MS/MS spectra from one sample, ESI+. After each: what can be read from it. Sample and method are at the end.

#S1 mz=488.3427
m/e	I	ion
103.0757	100	C5H11O2+
131.1060	37	C7H15O2+
89.0609	31	C4H9O2+
488.3440	26	C22H50NO10+ (precursor)
147.1014	25	C7H15O3+
177.1128	18	C8H17O4+
117.0906	14	C6H13O2+
486.7749	12
104.0790	12
133.0866	9	C6H13O3+
219.1623	9
289.0493	9
251.0827	8
471.3117	8	C22H47O10+
130.0936	7
472.3156	7	C21H46NO10+
268.1172	7
142.9528	7
486.2676	6
88.0682	6
486.2007	6
90.0647	5
172.0973	5	C8H14NO3+
51.0274	5
237.0941	5
87.0807	5	C5H11O+
240.0957	5
332.2398	5
346.0609	5
321.1114	5
175.1041	5
485.1895	5
160.9855	5
201.1274	5	C14H17O+
217.1070	5	C10H17O5+
239.0908	5	C12H15O5+
What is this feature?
Ion C22H50NO10+, likely [M+NH4]+ of C22H46O10; structure open. Class: Organooxygen compounds. This scan alone may not settle the call. RT = 4.2 min.
Possible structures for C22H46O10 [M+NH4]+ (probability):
CCCOCCOCCOCCOCCOCCOCCOCCOCCOCCOC 0.44
COCCOCCOCCOCCOCCOCCOCCOCCOCCOC(C)C 0.12
something else 0.44

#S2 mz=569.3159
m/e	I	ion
155.0710	100
173.0809	60	C8H13O4+
567.3353	47
261.1330	24	C12H21O6+
217.1062	23	C10H17O5+
111.0448	18	C6H7O2+
567.2515	12
101.0589	11	C5H9O2+
127.0761	11	C7H11O2+
137.0585	10	C8H9O2+
89.0631	9
199.0955	8	C10H15O4+
349.1833	8	C16H29O8+
113.0587	7	C6H9O2+
174.0844	7
305.1602	6	C14H25O7+
109.0658	6	C7H9O+
407.2280	6	C19H35O9+
239.0904	6	C12H15O5+
156.0772	6
262.1332	5
287.1466	5
331.1266	5	C11H23O11+
483.1943	5
83.0609	5
306.1658	4
99.0443	4	C5H7O2+
243.1236	4	C12H19O5+
380.2564	4
261.9225	4
317.0132	4
416.1115	4
523.2651	4
134.0601	4
174.1189	4
540.9382	4
Identity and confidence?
Ion formula probably C26H49O13+. RT = 4.3 min

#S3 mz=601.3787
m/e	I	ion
103.0751	100	C5H11O2+
129.0904	40	C7H13O2+
87.0441	33	C4H7O2+
133.0856	33	C6H13O3+
117.0912	19	C6H13O2+
147.1018	16	C7H15O3+
89.0583	13	C4H9O2+
599.2164	11
173.0798	9	C8H13O4+
465.8756	9
91.1073	9
173.1175	9	C9H17O3+
451.1714	9
113.0576	8
85.0679	8
65.8822	8
110.0715	8
309.0439	8
104.0770	7
193.1028	7	C15H13+
331.1283	7
384.0888	7
91.0656	7
273.0621	7	C11H13O8+
322.1098	6
366.9111	6
563.2340	6
134.0887	6
327.1462	6	C16H23O7+
291.0301	6
385.1376	6
335.0907	6
430.3200	6
586.7792	6
105.0862	6
193.0614	5
Best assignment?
Ion formula probably C28H57O13+. RT = 4.3 min.
Possible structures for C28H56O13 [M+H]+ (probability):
C=CCOCCOCCOCCOCCOCCOCCOCCOCCOCCOCCOCCOCCOC 0.08
COCCOCCOCCOCCOCCOCCOCCOCCOCCOCCOCCOC1CCCCO1 0.04
something else 0.88

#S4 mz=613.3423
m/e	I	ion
155.0708	100
173.0819	78	C8H13O4+
611.2764	56
611.3589	53
111.0459	47	C6H7O2+
217.1061	43	C10H17O5+
261.1322	40	C12H21O6+
137.0591	20	C8H9O2+
305.1588	17	C14H25O7+
156.0730	13
218.1153	12
149.0697	11
239.0872	11	C19H11+
174.0833	10
199.0956	10	C10H15O4+
123.0925	10
181.0871	9	C10H13O3+
262.1366	8
243.0646	8	C14H11O4+
306.1604	8
127.0768	7	C7H11O2+
101.0640	7
123.1168	7	C9H15+
113.0598	7	C6H9O2+
167.1208	7
102.0907	7
307.0013	6
327.1031	6
88.0459	6
106.0640	6
241.1443	6	C13H21O4+
258.1637	6
156.9479	6
315.1831	6	C16H27O6+
329.8163	6
445.2061	6
Which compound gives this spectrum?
Ion formula probably C28H53O14+. RT = 4.3 min.
Possible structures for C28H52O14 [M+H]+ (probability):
C=COCCOCCOCCOCCOCCOCCOCCOCCOCCOCCOC(=O)CCCCC(=O)O 0.10
CC(C)(C)OC(=O)COCCOCCOCCOCCOCCOCCOCCOCCOC(=O)CCCCC(=O)O 0.07
CCCC(=O)OCCOCCOCCOCCOCCOCCOCCOCCOCCOC(=O)CCCCC(=O)O 0.05
something else 0.78

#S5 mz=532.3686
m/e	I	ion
103.0761	100	C5H11O2+
89.0595	68	C4H9O2+
532.3666	64	C24H54NO11+ (precursor)
131.1073	59	C7H15O2+
175.1329	30	C9H19O3+
147.1040	29
133.0860	26	C6H13O3+
530.8010	23
530.2983	23
117.0889	20
336.0604	20
177.1164	16
133.1042	12
178.1241	12	C11H16NO+
172.0927	12
515.3370	12
191.1276	12	C9H19O4+
96.0673	11
155.0780	11
131.0706	11	C6H11O3+
83.0482	10	C5H7O+
253.0602	10
360.0165	10
337.0589	10
530.3431	10
239.0894	9	C12H15O5+
104.0809	9
90.0633	9
231.1512	9
529.2344	9
148.1051	9
84.0805	8
151.0319	8
253.1662	8	C11H25O6+
297.0583	8
280.1846	8
What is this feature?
Ion formula C24H54NO11+; adduct and structure open. Class: Organooxygen compounds. This scan alone may not settle the call. RT = 4.3 min

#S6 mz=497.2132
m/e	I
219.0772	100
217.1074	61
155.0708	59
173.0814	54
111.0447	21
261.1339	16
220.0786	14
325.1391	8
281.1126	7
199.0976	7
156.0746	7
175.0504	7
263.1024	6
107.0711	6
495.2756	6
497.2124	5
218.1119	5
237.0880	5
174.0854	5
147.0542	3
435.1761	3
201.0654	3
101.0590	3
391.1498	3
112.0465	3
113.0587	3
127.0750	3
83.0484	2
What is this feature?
Probably not a sample metabolite as such: magnesium adduct ion, MgC17H37N4O9S+. RT = 4.4 min

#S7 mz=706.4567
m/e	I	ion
706.4594	100	C32H68NO15+ (precursor)
103.0763	96	C5H11O2+
147.1026	47	C7H15O3+
129.0900	30	C7H13O2+
117.0906	29	C6H13O2+
87.0421	26
133.0863	25	C6H13O3+
85.0649	22	C5H9O+
519.1949	21
173.1176	18	C9H17O3+
265.1612	18	C19H21O+
159.0999	17
177.1124	17	C8H17O4+
689.4295	17	C32H65O15+
161.1187	17	C8H17O3+
473.3206	16
90.0647	15
149.0690	14
235.1545	14	C11H23O5+
641.8879	13
361.1166	13
104.0784	13
288.9210	12
628.2552	12
138.0652	12
199.0969	12	C10H15O4+
703.3309	12
174.0786	12
528.6946	12
538.0292	12
611.1263	12
453.8868	11
148.1021	11
220.1143	11	C16H14N+
316.1078	11
125.0170	11
Best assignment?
Ion formula probably C32H68NO15+. This scan alone may not settle the call. RT = 4.4 min.
Possible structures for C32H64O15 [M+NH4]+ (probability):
C=CCOCCOCCOCCOCCOCCOCCOCCOCCOCCOCCOCCOCCOCCOCCOC 0.29
COCCOCCOCCOCCOCCOCCOCCOCCOCCOCCOCCOCCOCCOC1CCCCO1 (in silico) 0.03
something else 0.68

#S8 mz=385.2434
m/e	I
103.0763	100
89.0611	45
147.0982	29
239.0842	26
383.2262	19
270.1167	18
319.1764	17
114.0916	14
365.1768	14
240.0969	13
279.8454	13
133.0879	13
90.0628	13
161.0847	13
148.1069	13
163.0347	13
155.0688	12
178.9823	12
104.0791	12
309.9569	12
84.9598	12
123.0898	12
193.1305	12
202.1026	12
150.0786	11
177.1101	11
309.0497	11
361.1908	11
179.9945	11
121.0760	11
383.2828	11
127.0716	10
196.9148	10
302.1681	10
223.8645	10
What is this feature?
Ion formula probably C17H37O9+. Some main peaks are unassigned, so the spectrum may be mixed. RT = 4.4 min

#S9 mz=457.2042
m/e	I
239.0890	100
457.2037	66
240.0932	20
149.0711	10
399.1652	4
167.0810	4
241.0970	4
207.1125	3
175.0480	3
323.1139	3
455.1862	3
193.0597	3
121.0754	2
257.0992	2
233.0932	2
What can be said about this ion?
Ion C20H34NaO10+, likely [M+Na]+ of C20H34O10; structure open. Class: Carboxylic acids and derivatives. This ion alone may not settle the call. RT = 4.4 min

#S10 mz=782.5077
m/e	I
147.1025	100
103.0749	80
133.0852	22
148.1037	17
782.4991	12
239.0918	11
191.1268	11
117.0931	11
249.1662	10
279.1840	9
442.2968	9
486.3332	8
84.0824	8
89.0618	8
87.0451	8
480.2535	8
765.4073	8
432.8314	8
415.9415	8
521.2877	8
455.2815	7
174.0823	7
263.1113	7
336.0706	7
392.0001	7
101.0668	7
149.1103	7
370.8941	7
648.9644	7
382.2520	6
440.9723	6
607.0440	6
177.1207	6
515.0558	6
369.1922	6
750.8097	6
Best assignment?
Fragments with one fitting formula: 87.0451 C4H7O2+, 84.0824 C5H10N+. RT = 4.4 min

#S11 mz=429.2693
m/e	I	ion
103.0754	100	C5H11O2+
89.0604	34	C4H9O2+
133.0871	32	C6H13O3+
211.0739	14
427.2398	13
427.7408	10
130.0892	10
134.0947	10
123.0882	9
209.1431	9
408.2235	9
125.0236	9	C6H5O3+
189.0465	8
289.0637	8
147.0997	8
90.0639	8
381.0053	8
319.0379	8
388.1911	8
215.0934	8	C10H15O5+
427.6987	8
158.0758	7
110.0819	7
197.1269	7
239.0891	7
318.0372	7
188.1210	7
273.0699	7
87.0460	7	C4H7O2+
202.1089	7
139.0036	7
145.0188	7
174.9070	7
262.1401	7
214.0566	7
Annotation?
Ion formula probably C19H41O10+. RT = 4.5 min

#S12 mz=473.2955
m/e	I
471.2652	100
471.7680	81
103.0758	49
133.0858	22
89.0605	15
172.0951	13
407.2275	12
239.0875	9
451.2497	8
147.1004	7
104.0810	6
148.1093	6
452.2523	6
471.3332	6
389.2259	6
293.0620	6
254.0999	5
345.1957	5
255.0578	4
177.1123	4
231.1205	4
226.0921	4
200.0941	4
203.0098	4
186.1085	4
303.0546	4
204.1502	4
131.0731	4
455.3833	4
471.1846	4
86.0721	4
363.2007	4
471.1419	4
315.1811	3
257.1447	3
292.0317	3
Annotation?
Ion formula probably C21H45O11+. Some main peaks are unassigned, so the spectrum may be mixed. RT = 4.5 min

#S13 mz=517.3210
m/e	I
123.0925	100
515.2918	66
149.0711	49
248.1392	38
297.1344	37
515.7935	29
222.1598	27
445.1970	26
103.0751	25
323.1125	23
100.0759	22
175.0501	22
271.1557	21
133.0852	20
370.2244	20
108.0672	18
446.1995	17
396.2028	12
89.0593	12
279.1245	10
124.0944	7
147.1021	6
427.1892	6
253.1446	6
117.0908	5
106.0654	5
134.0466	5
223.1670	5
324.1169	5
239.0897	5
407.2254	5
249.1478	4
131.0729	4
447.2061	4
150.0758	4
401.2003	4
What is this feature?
Fragments with one fitting formula: 123.0925 C7H11N2+, 89.0593 C4H9O2+. RT = 4.5 min

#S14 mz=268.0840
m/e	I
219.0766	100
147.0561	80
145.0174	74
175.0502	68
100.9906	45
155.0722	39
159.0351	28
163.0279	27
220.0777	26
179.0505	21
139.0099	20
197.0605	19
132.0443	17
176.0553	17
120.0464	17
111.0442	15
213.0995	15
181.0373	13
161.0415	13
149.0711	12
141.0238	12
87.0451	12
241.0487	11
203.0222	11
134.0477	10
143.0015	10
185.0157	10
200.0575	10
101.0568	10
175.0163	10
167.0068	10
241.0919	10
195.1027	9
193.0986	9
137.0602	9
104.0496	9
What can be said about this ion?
Probably not a sample metabolite as such: calcium adduct ion, CaC11H18NO4+. RT = 4.6 min

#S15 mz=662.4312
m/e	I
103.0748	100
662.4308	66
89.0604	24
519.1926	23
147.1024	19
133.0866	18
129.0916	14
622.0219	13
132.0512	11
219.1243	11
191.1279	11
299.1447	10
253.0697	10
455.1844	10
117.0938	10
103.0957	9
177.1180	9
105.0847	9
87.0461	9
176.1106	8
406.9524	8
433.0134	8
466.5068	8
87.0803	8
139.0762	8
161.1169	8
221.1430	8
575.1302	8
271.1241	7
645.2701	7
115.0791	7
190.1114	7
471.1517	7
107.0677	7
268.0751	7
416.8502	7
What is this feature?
Fragments with one fitting formula: 89.0604 C4H9O2+, 87.0461 C4H7O2+. RT = 4.6 min

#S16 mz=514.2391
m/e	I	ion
219.0766	100	C11H11N2O3+
217.1078	91	C10H17O5+
155.0703	63
173.0815	54	C8H13O4+
261.1307	30
281.1122	30	C13H17N2O5+
497.2121	29	C23H33N2O10+
111.0427	28
455.1864	27	C22H31O10+
220.0782	21
325.1390	19	C15H21N2O6+
218.1107	17
263.1035	12	C13H15N2O4+
456.1907	11
273.0668	11	C17H9N2O2+
199.0974	10	C10H15O4+
268.0842	9
107.0694	9	C4H11O3+
255.0542	8
257.0464	8	C14H9O5+
489.1657	7
215.1177	7	C13H15N2O+
175.0515	7	C9H7N2O2+
323.1722	7
149.0689	7
453.1755	7	C22H29O10+
239.0879	7
156.0725	6
435.1790	6	C21H27N2O8+
318.0504	6
498.2203	6
248.1374	6
285.0866	6
213.1018	6	C13H13N2O+
251.0803	6	C15H11N2O2+
259.1039	6	C8H19O9+
Which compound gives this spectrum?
Ion formula probably C23H36N3O10+. RT = 4.6 min

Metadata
Mass spectrometer: maXis
Run type: blank
Method: C18 reversed phase, positive mode, LC-MS/MS, maXis Impact
Title: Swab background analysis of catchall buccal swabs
Keywords: Swab background
